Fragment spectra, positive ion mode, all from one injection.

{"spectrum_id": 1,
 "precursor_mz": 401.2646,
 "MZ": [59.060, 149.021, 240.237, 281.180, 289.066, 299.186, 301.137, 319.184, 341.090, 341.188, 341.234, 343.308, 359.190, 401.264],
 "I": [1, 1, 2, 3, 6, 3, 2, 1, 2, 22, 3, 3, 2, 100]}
Composition C20H42KO5+; not identified further. Another ion of the same compound would help confirm this. Eluted at 115 s.

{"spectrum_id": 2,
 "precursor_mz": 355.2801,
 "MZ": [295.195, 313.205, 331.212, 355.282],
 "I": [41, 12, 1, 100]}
Composition C19H40NaO4+; not identified further. Another ion of the same compound would help confirm this. Eluted at 140 s.

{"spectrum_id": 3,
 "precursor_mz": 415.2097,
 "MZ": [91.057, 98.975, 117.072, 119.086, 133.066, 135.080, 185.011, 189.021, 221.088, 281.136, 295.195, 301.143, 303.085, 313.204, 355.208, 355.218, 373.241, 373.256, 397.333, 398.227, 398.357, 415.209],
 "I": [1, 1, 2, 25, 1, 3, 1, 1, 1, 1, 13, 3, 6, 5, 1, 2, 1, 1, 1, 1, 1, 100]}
Tentative composition C24H31O6+. Confidence 0.56. Eluted at 149 s.
Possible structures for C24H30O6 [M+H]+ (probability): Dimethyldibenzylidene sorbitol, Cc1ccc(C2OC3COC(c4ccc(C)c(C)c4)OC3C(C(O)CO)O2)cc1C 0.21 | CCc1ccc(C2OC3COC(c4ccc(CC)cc4)OC3C(C(O)CO)O2)cc1 0.09 | none of these 0.70
Annotated peaks: 415.209 = precursor | 303.085 = C16H15O6+ (C8H16 lost) | 301.143 = C18H21O4+ (C6H10O2 lost) | 135.080 = C9H11O+ | 119.086 = C9H11+

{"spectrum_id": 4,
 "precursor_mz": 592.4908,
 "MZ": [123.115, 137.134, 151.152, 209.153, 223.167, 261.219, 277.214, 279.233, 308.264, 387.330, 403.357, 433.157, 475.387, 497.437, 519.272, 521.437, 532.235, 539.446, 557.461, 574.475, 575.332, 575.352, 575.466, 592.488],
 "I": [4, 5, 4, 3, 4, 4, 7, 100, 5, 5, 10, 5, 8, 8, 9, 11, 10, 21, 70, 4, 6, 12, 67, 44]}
Tentative composition C36H66NO5+. This scan alone may not settle the call. Confidence 0.73. Eluted at 199 s.
Annotated peaks: 592.488 = precursor | 575.466 = C36H63O5+ (NH3 lost) | 539.446 = C36H59O3+ (2 H2O + NH3 lost) | 521.437 = C36H57O2+ (H9NO3 lost) | 497.437 = C34H57O2+ (C2H9NO3 lost) | 403.357 = C27H47O2+ (C9H19NO3 lost) | 279.233 = C18H31O2+

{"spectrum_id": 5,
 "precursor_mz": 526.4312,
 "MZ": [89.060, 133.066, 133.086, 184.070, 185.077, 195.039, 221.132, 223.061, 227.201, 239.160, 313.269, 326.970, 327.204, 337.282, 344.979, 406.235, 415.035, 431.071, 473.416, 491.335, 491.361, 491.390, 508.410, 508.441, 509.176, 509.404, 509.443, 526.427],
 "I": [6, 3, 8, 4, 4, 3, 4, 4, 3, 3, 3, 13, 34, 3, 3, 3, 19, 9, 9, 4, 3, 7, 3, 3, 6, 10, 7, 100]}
Tentative composition C27H60NO8+. The call may need more than this one scan. Eluted at 216 s.

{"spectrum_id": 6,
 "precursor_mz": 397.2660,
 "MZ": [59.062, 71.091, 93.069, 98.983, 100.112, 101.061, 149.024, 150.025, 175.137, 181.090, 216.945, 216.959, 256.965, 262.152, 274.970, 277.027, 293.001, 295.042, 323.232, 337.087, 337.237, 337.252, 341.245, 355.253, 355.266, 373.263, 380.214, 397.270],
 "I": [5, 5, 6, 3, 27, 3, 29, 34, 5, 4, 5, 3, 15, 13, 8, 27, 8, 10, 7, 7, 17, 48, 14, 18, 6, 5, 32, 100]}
By mass alone: 100.112 C6H14N+, 93.069 C7H9+. Formula: undetermined. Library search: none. Eluted at 228 s.

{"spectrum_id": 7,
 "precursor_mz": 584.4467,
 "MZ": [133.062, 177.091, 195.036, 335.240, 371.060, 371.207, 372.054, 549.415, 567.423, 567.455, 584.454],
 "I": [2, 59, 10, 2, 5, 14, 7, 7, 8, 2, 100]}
Likely formula C33H58O7 ([M+NH4]+, ion C33H62NO7+). Confidence 0.79. Eluted at 276 s.
Possible structures for C33H58O7 [M+NH4]+ (probability): CCCCCCCCCCCCCCOCCOCCOCCOCCOCCOC(=O)c1ccc(CC)cc1 (in silico) 0.07 | CCCCCCCCCCCCCCOCCOCCOCCOCCOCCOC(=O)c1cc(C)cc(C)c1 (in silico) 0.03 | none of these 0.90
Annotated peaks: 584.454 = precursor | 567.423 = C33H59O7+ (NH3 lost) | 549.415 = C33H57O6+ (H2O + NH3 lost) | 371.207 = C19H31O7+ | 177.091 = C11H13O2+

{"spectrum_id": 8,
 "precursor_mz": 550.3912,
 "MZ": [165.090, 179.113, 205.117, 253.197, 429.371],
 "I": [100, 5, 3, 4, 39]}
Tentative composition C32H56NO4S+. Confidence 0.58. Eluted at 279 s.
Annotated peaks: 429.371 = C29H49O2+ (C3H7NO2S lost) | 253.197 = C19H25+ | 165.090 = C10H13O2+

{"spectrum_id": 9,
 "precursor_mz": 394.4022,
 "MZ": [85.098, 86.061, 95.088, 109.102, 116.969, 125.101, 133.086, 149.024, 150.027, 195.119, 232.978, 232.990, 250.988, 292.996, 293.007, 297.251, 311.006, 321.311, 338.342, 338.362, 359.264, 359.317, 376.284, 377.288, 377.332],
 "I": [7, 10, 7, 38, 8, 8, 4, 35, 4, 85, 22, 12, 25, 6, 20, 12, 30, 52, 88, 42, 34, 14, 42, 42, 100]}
Losses from the precursor: C4H8 to 338.342. By mass alone: 109.102 C8H13+. Formula: undetermined. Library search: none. Eluted at 283 s.

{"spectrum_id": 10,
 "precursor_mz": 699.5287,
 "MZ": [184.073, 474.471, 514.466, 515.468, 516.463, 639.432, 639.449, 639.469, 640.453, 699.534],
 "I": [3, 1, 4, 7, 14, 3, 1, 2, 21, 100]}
A weak lead: SM 32:1;O2, C37H75N2O6P, [M+Na]+. What was isolated is the M+2 isotope of that ion. Confidence 0.60. Eluted at 317 s.

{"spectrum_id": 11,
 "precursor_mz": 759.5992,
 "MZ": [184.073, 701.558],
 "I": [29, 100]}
Tentative formulas, best first: C42H84N2O7P+, score 0.30. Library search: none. Eluted at 328 s.

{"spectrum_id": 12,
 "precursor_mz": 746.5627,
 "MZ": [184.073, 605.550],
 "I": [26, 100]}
Composition C41H81NO8P+; not identified further. Confidence 1.00. Eluted at 452 s.
Annotated peaks: 605.550 = C39H73O4+ (C2H8NO4P lost) | 184.073 = C5H15NO4P+

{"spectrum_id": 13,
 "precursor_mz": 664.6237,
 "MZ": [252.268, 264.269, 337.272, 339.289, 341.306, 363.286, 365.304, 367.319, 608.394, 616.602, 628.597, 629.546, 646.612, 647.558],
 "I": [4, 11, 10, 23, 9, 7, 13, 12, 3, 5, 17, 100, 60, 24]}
Tentative composition C42H82NO4+. Eluted at 500 s.

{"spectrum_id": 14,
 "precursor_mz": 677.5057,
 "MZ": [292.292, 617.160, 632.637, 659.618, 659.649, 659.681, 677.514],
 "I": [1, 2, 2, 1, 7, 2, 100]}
Tentative composition C39H74KO6+. Another ion of the same compound would help confirm this. Eluted at 533 s.

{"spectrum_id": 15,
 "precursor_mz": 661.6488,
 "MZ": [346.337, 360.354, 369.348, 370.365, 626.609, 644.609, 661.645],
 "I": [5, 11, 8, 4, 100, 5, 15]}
Reads as inorganic or metal-containing ion. Confidence 0.80. Eluted at 550 s.

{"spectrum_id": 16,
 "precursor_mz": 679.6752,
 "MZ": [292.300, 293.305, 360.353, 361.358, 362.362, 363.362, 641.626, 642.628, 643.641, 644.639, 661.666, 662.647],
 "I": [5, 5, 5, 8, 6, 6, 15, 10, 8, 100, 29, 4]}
Reads as inorganic or metal-containing ion. Confidence 0.80. Eluted at 558 s.

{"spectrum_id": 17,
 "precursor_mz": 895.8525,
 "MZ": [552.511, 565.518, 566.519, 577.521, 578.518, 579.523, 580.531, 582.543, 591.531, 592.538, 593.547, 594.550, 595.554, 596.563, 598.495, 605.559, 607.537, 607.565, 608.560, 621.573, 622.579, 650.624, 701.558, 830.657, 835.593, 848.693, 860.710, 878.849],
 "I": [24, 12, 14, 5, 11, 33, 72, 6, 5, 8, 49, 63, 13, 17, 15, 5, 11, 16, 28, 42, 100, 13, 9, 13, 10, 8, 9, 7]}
Tentative composition C56H112NO6+. What was isolated is the M+1 isotope of that ion. Confidence 0.74. Eluted at 663 s.

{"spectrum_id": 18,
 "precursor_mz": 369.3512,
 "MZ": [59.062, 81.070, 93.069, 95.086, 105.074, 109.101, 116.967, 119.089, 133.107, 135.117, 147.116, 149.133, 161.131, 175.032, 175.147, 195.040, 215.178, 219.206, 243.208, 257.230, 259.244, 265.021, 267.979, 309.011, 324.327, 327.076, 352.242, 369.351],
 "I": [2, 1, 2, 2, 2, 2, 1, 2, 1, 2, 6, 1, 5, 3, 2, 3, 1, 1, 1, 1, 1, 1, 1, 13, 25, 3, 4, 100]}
By mass alone: 135.117 C10H15+, 109.101 C8H13+, 95.086 C7H11+. Formula: undetermined. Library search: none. Eluted at 819 s.

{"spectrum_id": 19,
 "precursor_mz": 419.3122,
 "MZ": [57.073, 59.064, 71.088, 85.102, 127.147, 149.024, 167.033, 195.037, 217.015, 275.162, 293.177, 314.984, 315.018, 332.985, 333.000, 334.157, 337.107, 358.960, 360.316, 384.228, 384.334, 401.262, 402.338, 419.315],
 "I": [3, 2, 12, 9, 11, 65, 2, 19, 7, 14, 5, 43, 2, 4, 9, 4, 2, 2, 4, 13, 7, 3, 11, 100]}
Tentatively Diisononyl phthalate, CC(C)CCCCCCOC(=O)c1ccccc1C(=O)OCCCCCCC(C)C or a related isomer (C26H42O4, [M+H]+). Eluted at 877 s.

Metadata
Organism: Homo sapiens
Sample: time: baseline; method: positive mode; clinical group: stopped therapy within 6 months due to arthralgia; material: serum; treatment: before aromatase inhibitor therapy
Dataset: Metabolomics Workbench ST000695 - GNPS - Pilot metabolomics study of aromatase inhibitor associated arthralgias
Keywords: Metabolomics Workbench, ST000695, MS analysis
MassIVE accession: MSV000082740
